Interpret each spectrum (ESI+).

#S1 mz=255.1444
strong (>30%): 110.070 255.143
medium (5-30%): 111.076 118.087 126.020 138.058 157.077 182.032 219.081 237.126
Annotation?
Tentatively histidyl-dl-valine, CC(C)C(NC(=O)C(N)Cc1cnc[nH]1)C(=O)O or a related isomer (C11H18N4O3, [M+H]+). RT 36 s.

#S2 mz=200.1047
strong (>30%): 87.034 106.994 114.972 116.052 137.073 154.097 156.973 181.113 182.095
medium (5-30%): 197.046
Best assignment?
Precursor loses H2O to 182.095. RT 36 s.

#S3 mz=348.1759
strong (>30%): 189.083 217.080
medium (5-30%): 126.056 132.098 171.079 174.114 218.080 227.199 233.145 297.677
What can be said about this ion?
Likely formula C14H25N3O7 ([M+H]+, ion C14H26N3O7+). This scan alone may not settle the call. (p = 0.87). RT 126 s.
Peak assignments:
  m/z 217.080 C8H13N2O5+
  m/z 171.079 C12H11O+
  m/z 126.056 C6H8NO2+
Structure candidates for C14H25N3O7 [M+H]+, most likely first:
  0.16 Asp-Leu-Thr, CC(C)CC(NC(=O)C(N)CC(=O)O)C(=O)NC(C(=O)O)C(C)O
  0.11 Asp-Ile-Thr, CCC(C)C(NC(=O)C(N)CC(=O)O)C(=O)NC(C(=O)O)C(C)O
  0.73 none of these

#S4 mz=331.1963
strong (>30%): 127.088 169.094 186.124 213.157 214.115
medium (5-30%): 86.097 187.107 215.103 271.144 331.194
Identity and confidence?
By mass alone: 86.097 C5H12N+. Commonly read as 86.097 (leucine or isoleucine immonium), though other structures fit. RT 129 s.

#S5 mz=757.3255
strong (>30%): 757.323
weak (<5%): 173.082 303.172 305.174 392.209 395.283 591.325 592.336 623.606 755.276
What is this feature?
Tentative composition C38H53N4O8S2+. This ion alone may not settle the call. (p = 0.51). RT 279 s.

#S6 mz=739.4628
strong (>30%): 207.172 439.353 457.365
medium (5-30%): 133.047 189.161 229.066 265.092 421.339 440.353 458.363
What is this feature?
Tentative composition C40H67O12+. (p = 0.76). RT 288 s.
Peak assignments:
  m/z 457.365 C30H49O3+
  m/z 439.353 C30H47O2+
  m/z 265.092 C10H17O8+
  m/z 229.066 C17H9O+
  m/z 207.172 C14H23O+
  m/z 189.161 C14H21+
Structure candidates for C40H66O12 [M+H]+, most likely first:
  0.19 CC1(CO)CC(O)C2(C)CCC3(C)C(=CCC4C5(C)CCC(OC6OCC(O)C(OC7OCC(O)C(O)C7O)C6O)C(C)(CO)C5CCC43C)C2C1
  0.05 CC1(CO)CC(O)C2(C)CCC3(C)C(=CCC4C5(C)CCC(OC6OCC(O)C(O)C6O)C(C)(COC6OCC(O)C(O)C6O)C5CCC43C)C2C1
  0.76 none of these

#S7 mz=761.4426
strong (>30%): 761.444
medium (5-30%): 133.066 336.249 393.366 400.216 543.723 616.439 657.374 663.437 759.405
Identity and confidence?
Tentative composition C40H66NaO12+. This ion alone may not settle the call. RT 288 s.

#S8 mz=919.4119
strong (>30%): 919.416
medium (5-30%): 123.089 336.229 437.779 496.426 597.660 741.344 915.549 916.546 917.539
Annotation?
Not annotated. RT 311 s.

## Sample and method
Organism or sample type: Homo sapiens
Mass spectrometer: maXis
Study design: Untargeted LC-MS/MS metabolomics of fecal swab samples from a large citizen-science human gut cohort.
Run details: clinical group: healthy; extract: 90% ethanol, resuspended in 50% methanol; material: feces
Dataset: AmericanGut3K dataset
Tags: Fecal
